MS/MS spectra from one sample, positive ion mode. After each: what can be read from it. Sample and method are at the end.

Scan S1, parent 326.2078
STRONG: 213.123 [C10H17N2O3+ (C6H11NO lost)]. MEDIUM: 86.097 [C5H12N+],116.071 [C5H10NO2+],118.086 [C5H12NO2+],181.097 [C9H13N2O2+ (C7H15NO2 lost)],183.149 [C10H19N2O+ (C6H9NO3 lost)],209.091 [C10H13N2O3+ (C6H15NO lost)],211.144 [C11H19N2O2+ (C5H9NO2 lost)],213.048,326.207 [C16H28N3O4+ (precursor)]. WEAK: 84.081 [C5H10N+],98.060 [C5H8NO+],199.107 [C9H15N2O3+ (C7H13NO lost)],227.103 [C10H15N2O4+ (C6H13N lost)].
Call: Tentatively Ile-Pro-Pro, CCC(C)C(N)C(=O)N1CCCC1C(=O)N1CCCC1C(=O)O or a related isomer (C16H27N3O4, [M+H]+). Class: Polypeptides. It comes off at 0.7 min.
Ranked candidates for C16H27N3O4 [M+H]+: Ile-Pro-Pro, CCC(C)C(N)C(=O)N1CCCC1C(=O)N1CCCC1C(=O)O: 34%; Leu-Pro-Pro, CC(C)CC(N)C(=O)N1CCCC1C(=O)N1CCCC1C(=O)O: 24%; none of these: 42%

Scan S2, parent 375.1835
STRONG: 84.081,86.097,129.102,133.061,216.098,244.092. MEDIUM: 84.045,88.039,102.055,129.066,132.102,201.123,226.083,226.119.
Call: By mass alone: 132.102 C6H14NO2+, 129.102 C6H13N2O+, 129.066 C5H9N2O2+, 102.055 C4H8NO2+, 88.039 C3H6NO2+, 86.097 C5H12N+, 84.081 C5H10N+, 84.045 C4H6NO+. No formula scored well. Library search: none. It comes off at 0.7 min.

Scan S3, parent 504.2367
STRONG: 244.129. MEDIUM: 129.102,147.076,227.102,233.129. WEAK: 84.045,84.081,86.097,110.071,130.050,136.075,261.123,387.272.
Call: By mass alone: 147.076 C5H11N2O3+, 130.050 C5H8NO3+, 129.102 C6H13N2O+, 86.097 C5H12N+, 84.081 C5H10N+. Formula candidates: C22H38N3O8S+ (score 0.34, explains 97%). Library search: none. It comes off at 0.8 min.

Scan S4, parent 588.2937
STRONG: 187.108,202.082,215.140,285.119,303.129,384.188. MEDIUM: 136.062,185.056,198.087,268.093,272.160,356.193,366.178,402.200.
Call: By mass alone: 136.062 C5H6N5+. No formula scored well. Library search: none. It comes off at 0.6 min.

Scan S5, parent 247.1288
STRONG: 86.097 [C5H12N+ (C5H7NO5 lost)],88.039 [C3H6NO2+ (C7H13NO3 lost)],104.053,116.071 [C5H10NO2+ (C5H9NO3 lost)],132.102 [C6H14NO2+ (C4H5NO3 lost)],141.102 [C7H13N2O+ (C3H6O4 lost)],166.086 [C9H12NO2+ (CH7NO3 lost)],201.123 [C9H17N2O3+ (CH2O2 lost)]. MEDIUM: 98.024 [C4H4NO2+ (C6H15NO3 lost)],156.102 [C8H14NO2+ (C2H5NO3 lost)],183.113 [C9H15N2O2+ (CH2O2 + H2O lost)],187.108 [C8H15N2O3+ (C2H4O2 lost)],212.092 [C10H14NO4+ (H2O + NH3 lost)],247.129 [C10H19N2O5+ (precursor)].
Call: Tentatively Asp-Ile, CCC(C)C(NC(=O)C(N)CC(=O)O)C(=O)O or a related isomer (C10H18N2O5, [M+H]+). Class: Carboxylic acids and derivatives. It comes off at 0.6 min.
Ranked candidates for C10H18N2O5 [M+H]+: Asp-Ile, CCC(C)C(NC(=O)C(N)CC(=O)O)C(=O)O: 62%; aspartylleucine, CC(C)CC(NC(=O)C(N)CC(=O)O)C(=O)O: 11%; none of these: 27%

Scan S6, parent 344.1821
STRONG: 199.108 [C9H15N2O3+ (C6H11NO3 lost)],227.103 [C10H15N2O4+ (C5H11NO2 lost)],229.118 [C10H17N2O4+ (C5H9NO2 lost)],344.182 [C15H26N3O6+ (precursor)]. MEDIUM: 118.086 [C5H12NO2+],181.097 [C9H13N2O2+ (C6H13NO4 lost)],183.113 [C9H15N2O2+ (C6H11NO4 lost)],209.092 [C10H13N2O3+ (C5H13NO3 lost)],247.129 [C10H19N2O5+ (C5H7NO lost)]. WEAK: 84.044 [C4H6NO+],102.055 [C4H8NO2+],231.098 [C9H15N2O5+ (C6H11NO lost)],245.113 [C10H17N2O5+ (C5H9NO lost)],326.171 [C15H24N3O5+ (H2O lost)].
Call: Tentatively Pro-Glu-Val, CC(C)C(NC(=O)C(CCC(=O)O)NC(=O)C1CCCN1)C(=O)O or a related isomer (C15H25N3O6, [M+H]+). Class: Carboxylic acids and derivatives. It comes off at 0.6 min.
Ranked candidates for C15H25N3O6 [M+H]+: Pro-Glu-Val, CC(C)C(NC(=O)C(CCC(=O)O)NC(=O)C1CCCN1)C(=O)O: 62%; none of these: 38%

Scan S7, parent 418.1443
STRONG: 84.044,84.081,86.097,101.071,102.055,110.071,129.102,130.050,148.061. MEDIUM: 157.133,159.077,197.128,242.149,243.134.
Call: By mass alone: 159.077 C6H11N2O3+, 157.133 C8H17N2O+, 148.061 C5H10NO4+, 130.050 C5H8NO3+, 129.102 C6H13N2O+, 110.071 C5H8N3+, 102.055 C4H8NO2+, 101.071 C4H9N2O+, 86.097 C5H12N+, 84.081 C5H10N+, 84.044 C4H6NO+. Formula candidates: C16H24N3O10+ (score 0.08, explains 95%). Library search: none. It comes off at 0.7 min.

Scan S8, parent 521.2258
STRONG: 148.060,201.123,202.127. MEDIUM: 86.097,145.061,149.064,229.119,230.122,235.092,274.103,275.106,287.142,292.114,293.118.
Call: By mass alone: 145.061 C5H9N2O3+, 86.097 C5H12N+. No formula scored well. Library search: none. It comes off at 0.5 min.

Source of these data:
Organism: Bacillus subtilis
Mass spectrometer: Q-Exactive
Study design: LC-MS/MS data from Bacillus subtilis cultures used as test data for an MZmine and GNPS tutorial. The design compares a wild type with a surfactin (srf) knockout and a post-interaction sample.
This injection: genotype: surfactin (srf) knockout
Project: SystemWide MS course MZmine-GNPS tutorial Test Data
